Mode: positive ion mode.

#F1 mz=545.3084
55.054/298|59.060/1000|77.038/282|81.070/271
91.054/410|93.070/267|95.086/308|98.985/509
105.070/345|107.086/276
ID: Tentative composition C29H46NaO8+. Elutes at 11.5 min.
Peak formulas, by exact mass: 55.054 C4H7+ | 77.038 C6H5+ | 81.070 C6H9+ | 91.054 C7H7+ | 93.070 C7H9+ | 95.086 C7H11+ | 105.070 C8H9+ | 107.086 C8H11+

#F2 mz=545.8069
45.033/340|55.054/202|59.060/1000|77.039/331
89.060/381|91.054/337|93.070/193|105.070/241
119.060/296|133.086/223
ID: Small ions: 119.060 C7H7N2+, 105.070 C8H9+, 93.070 C7H9+, 91.054 C7H7+, 89.060 C4H9O2+, 77.039 C6H5+, 59.060 C2H7N2+, 55.054 C4H7+, 45.033 C2H5O+. Elutes at 10.7 min.

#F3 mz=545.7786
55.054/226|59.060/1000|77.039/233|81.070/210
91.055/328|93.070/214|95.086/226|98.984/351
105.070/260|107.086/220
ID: Small ions: 107.086 C8H11+, 105.070 C8H9+, 95.086 C7H11+, 93.070 C7H9+, 91.055 C7H7+, 81.070 C6H9+, 77.039 C6H5+, 59.060 C2H7N2+, 55.054 C4H7+. Elutes at 11.5 min.

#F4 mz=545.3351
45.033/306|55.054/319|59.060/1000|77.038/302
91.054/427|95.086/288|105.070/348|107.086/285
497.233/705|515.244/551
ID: Small ions: 107.086 C8H11+, 105.070 C8H9+, 95.086 C7H11+, 91.054 C7H7+, 77.038 C6H5+, 59.060 C2H7N2+, 55.054 C4H7+, 45.033 C2H5O+. Elutes at 11.4 min.

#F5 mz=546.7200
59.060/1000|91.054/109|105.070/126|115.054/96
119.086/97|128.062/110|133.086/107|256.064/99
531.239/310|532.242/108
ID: Small ions: 119.086 C9H11+, 115.054 C9H7+, 105.070 C8H9+, 91.054 C7H7+, 59.060 C2H7N2+. Elutes at 10.9 min.

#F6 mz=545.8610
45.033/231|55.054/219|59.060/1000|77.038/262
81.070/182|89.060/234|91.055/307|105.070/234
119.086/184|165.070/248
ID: Small ions: 119.086 C9H11+, 105.070 C8H9+, 91.055 C7H7+, 89.060 C4H9O2+, 81.070 C6H9+, 77.038 C6H5+, 59.060 C2H7N2+, 55.054 C4H7+, 45.033 C2H5O+. Elutes at 11.0 min.

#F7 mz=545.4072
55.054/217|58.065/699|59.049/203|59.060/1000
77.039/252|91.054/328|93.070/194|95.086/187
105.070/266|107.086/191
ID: Small ions: 107.086 C8H11+, 105.070 C8H9+, 95.086 C7H11+, 93.070 C7H9+, 91.054 C7H7+, 77.039 C6H5+, 59.060 C2H7N2+, 59.049 C3H7O+, 58.065 C3H8N+, 55.054 C4H7+. Elutes at 11.1 min.

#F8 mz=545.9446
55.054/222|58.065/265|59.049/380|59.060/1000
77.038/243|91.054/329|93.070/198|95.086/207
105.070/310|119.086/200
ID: Small ions: 119.086 C9H11+, 105.070 C8H9+, 95.086 C7H11+, 93.070 C7H9+, 91.054 C7H7+, 77.038 C6H5+, 59.060 C2H7N2+, 59.049 C3H7O+, 58.065 C3H8N+, 55.054 C4H7+. Elutes at 11.2 min.

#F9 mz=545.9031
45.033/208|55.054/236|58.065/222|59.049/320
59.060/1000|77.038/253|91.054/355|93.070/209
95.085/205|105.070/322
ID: Small ions: 105.070 C8H9+, 95.085 C7H11+, 93.070 C7H9+, 91.054 C7H7+, 77.038 C6H5+, 59.060 C2H7N2+, 59.049 C3H7O+, 58.065 C3H8N+, 55.054 C4H7+, 45.033 C2H5O+. Elutes at 11.2 min.

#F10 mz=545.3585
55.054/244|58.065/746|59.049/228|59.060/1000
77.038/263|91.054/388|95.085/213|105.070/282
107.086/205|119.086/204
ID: Ranked ion formulas (unconfirmed): C31H49N2O6+, score 0.59. Under C31H49N2O6+: assigned ions: 119.086 C9H11+, 107.086 C8H11+, 105.070 C8H9+, 95.085 C7H11+, 91.054 C7H7+, 77.038 C6H5+, 59.060 C2H7N2+, 59.049 C3H7O+, 58.065 C3H8N+, 55.054 C4H7+. Elutes at 11.1 min.

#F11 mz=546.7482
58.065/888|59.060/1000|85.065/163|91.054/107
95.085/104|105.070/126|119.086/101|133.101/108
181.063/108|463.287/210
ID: Small ions: 119.086 C9H11+, 105.070 C8H9+, 95.085 C7H11+, 91.054 C7H7+, 85.065 C5H9O+, 59.060 C2H7N2+, 58.065 C3H8N+. Elutes at 11.1 min.

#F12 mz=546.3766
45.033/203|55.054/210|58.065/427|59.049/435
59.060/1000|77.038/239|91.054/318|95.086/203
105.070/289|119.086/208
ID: Tentative composition C32H52NO6+. This spectrum alone may not be enough to confirm it. Elutes at 11.2 min.
Peak formulas, by exact mass: 45.033 C2H5O+ | 55.054 C4H7+ | 58.065 C3H8N+ | 59.049 C3H7O+ | 77.038 C6H5+ | 91.054 C7H7+ | 95.086 C7H11+ | 105.070 C8H9+ | 119.086 C9H11+

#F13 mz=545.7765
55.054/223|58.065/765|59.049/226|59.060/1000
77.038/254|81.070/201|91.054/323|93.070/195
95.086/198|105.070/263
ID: Small ions: 105.070 C8H9+, 95.086 C7H11+, 93.070 C7H9+, 91.054 C7H7+, 81.070 C6H9+, 77.038 C6H5+, 59.060 C2H7N2+, 59.049 C3H7O+, 58.065 C3H8N+, 55.054 C4H7+. Elutes at 11.1 min.

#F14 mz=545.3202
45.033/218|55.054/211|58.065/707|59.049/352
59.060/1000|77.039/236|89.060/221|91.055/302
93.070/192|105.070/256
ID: Small ions: 105.070 C8H9+, 93.070 C7H9+, 91.055 C7H7+, 89.060 C4H9O2+, 77.039 C6H5+, 59.060 C2H7N2+, 59.049 C3H7O+, 58.065 C3H8N+, 55.054 C4H7+, 45.033 C2H5O+. Elutes at 11.2 min.

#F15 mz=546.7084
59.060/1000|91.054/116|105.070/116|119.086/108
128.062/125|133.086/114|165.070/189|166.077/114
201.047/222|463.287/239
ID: Small ions: 119.086 C9H11+, 105.070 C8H9+, 91.054 C7H7+, 59.060 C2H7N2+. Elutes at 10.9 min.

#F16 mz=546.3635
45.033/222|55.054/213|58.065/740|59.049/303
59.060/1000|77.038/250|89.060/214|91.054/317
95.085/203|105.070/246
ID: Small ions: 105.070 C8H9+, 95.085 C7H11+, 91.054 C7H7+, 89.060 C4H9O2+, 77.038 C6H5+, 59.060 C2H7N2+, 59.049 C3H7O+, 58.065 C3H8N+, 55.054 C4H7+, 45.033 C2H5O+. Elutes at 11.2 min.

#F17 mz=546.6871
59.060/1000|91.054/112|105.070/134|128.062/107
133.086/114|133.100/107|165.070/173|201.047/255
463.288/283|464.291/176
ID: Small ions: 165.070 C13H9+, 105.070 C8H9+, 91.054 C7H7+, 59.060 C2H7N2+. Elutes at 11.0 min.

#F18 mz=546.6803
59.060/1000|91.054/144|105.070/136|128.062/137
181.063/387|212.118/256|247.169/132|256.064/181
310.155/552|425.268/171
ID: Small ions: 105.070 C8H9+, 91.054 C7H7+, 59.060 C2H7N2+. Elutes at 10.8 min.

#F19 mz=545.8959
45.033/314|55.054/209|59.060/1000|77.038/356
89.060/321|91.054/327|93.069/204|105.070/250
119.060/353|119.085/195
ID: Small ions: 119.085 C9H11+, 119.060 C7H7N2+, 105.070 C8H9+, 91.054 C7H7+, 89.060 C4H9O2+, 77.038 C6H5+, 59.060 C2H7N2+, 55.054 C4H7+, 45.033 C2H5O+. Elutes at 10.7 min.

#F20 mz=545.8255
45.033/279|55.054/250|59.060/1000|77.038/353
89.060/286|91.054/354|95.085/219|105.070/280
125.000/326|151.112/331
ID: Small ions: 151.112 C10H15O+, 105.070 C8H9+, 95.085 C7H11+, 91.054 C7H7+, 89.060 C4H9O2+, 77.038 C6H5+, 59.060 C2H7N2+, 55.054 C4H7+, 45.033 C2H5O+. Elutes at 10.8 min.

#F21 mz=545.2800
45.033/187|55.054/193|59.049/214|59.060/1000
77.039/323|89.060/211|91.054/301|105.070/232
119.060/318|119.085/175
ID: Tentative composition C23H45O14+. This spectrum alone may not be enough to confirm it. Elutes at 10.8 min.
Peak formulas, by exact mass: 45.033 C2H5O+ | 55.054 C4H7+ | 59.049 C3H7O+ | 77.039 C6H5+ | 89.060 C4H9O2+ | 91.054 C7H7+ | 105.070 C8H9+ | 119.085 C9H11+
Candidates for C23H44O14 [M+H]+, with the chance of each: COC(=O)COCCOCCOCCOCCOCCOCCOCCOCCOCCOCC(=O)O (39%) | none of these (61%)

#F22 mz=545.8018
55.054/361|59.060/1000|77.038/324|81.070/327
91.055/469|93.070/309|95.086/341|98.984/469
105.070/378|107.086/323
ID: Small ions: 107.086 C8H11+, 105.070 C8H9+, 95.086 C7H11+, 93.070 C7H9+, 91.055 C7H7+, 81.070 C6H9+, 77.038 C6H5+, 59.060 C2H7N2+, 55.054 C4H7+. Elutes at 11.4 min.

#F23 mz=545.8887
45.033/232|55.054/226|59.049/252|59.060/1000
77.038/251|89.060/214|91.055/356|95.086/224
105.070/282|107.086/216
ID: Small ions: 107.086 C8H11+, 105.070 C8H9+, 95.086 C7H11+, 91.055 C7H7+, 89.060 C4H9O2+, 77.038 C6H5+, 59.060 C2H7N2+, 59.049 C3H7O+, 55.054 C4H7+, 45.033 C2H5O+. Elutes at 11.3 min.

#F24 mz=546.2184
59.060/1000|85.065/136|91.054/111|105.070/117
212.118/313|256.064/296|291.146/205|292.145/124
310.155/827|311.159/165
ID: Tentative composition C24H36NO13+. This spectrum alone may not be enough to confirm it. Elutes at 10.7 min.

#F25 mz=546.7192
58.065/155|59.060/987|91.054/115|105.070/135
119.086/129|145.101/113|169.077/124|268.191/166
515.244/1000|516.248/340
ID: Small ions: 145.101 C11H13+, 119.086 C9H11+, 105.070 C8H9+, 91.054 C7H7+, 59.060 C2H7N2+, 58.065 C3H8N+. Elutes at 11.3 min.

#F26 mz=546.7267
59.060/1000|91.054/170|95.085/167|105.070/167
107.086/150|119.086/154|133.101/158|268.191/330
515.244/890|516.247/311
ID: Small ions: 119.086 C9H11+, 107.086 C8H11+, 105.070 C8H9+, 95.085 C7H11+, 91.054 C7H7+, 59.060 C2H7N2+. Elutes at 11.4 min.

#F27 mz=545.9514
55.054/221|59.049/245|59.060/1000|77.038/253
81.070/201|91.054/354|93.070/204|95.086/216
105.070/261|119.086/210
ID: Small ions: 119.086 C9H11+, 105.070 C8H9+, 95.086 C7H11+, 93.070 C7H9+, 91.054 C7H7+, 81.070 C6H9+, 77.038 C6H5+, 59.060 C2H7N2+, 59.049 C3H7O+, 55.054 C4H7+. Elutes at 11.3 min.

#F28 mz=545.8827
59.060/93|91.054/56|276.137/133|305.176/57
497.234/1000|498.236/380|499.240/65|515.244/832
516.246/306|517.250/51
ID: Small ions: 91.054 C7H7+, 59.060 C2H7N2+. Elutes at 11.4 min.

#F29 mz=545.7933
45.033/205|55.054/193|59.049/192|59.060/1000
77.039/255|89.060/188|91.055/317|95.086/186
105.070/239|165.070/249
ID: Small ions: 165.070 C13H9+, 105.070 C8H9+, 95.086 C7H11+, 91.055 C7H7+, 89.060 C4H9O2+, 77.039 C6H5+, 59.060 C2H7N2+, 59.049 C3H7O+, 55.054 C4H7+, 45.033 C2H5O+. Elutes at 11.0 min.

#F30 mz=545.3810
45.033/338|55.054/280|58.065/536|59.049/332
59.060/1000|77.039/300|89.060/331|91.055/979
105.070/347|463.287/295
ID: Tentative composition C28H53N2O8+. This spectrum alone may not be enough to confirm it. Elutes at 11.1 min.
Peak formulas, by exact mass: 45.033 C2H5O+ | 55.054 C4H7+ | 58.065 C3H8N+ | 59.049 C3H7O+ | 59.060 C2H7N2+ | 77.039 C6H5+ | 91.055 C7H7+ | 105.070 C8H9+

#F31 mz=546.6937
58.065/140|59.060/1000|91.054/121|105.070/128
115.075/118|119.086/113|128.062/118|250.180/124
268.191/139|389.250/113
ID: Small ions: 119.086 C9H11+, 115.075 C6H11O2+, 105.070 C8H9+, 91.054 C7H7+, 59.060 C2H7N2+, 58.065 C3H8N+. Elutes at 11.3 min.

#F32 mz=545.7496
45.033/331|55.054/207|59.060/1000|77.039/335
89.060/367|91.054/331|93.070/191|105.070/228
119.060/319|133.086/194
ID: Small ions: 119.060 C7H7N2+, 105.070 C8H9+, 93.070 C7H9+, 91.054 C7H7+, 89.060 C4H9O2+, 77.039 C6H5+, 59.060 C2H7N2+, 55.054 C4H7+, 45.033 C2H5O+. Elutes at 10.7 min.

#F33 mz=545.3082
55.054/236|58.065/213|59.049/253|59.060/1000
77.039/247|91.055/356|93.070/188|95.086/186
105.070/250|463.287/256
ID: Tentative composition C29H46NaO8+. Elutes at 11.0 min.
Peak formulas, by exact mass: 55.054 C4H7+ | 59.049 C3H7O+ | 77.039 C6H5+ | 91.055 C7H7+ | 93.070 C7H9+ | 95.086 C7H11+ | 105.070 C8H9+

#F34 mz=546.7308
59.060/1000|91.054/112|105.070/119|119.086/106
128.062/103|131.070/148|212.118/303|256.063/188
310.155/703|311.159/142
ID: Small ions: 131.070 C6H11O3+, 119.086 C9H11+, 105.070 C8H9+, 91.054 C7H7+, 59.060 C2H7N2+. Elutes at 10.8 min.

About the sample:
Organism listed for the study: Water
This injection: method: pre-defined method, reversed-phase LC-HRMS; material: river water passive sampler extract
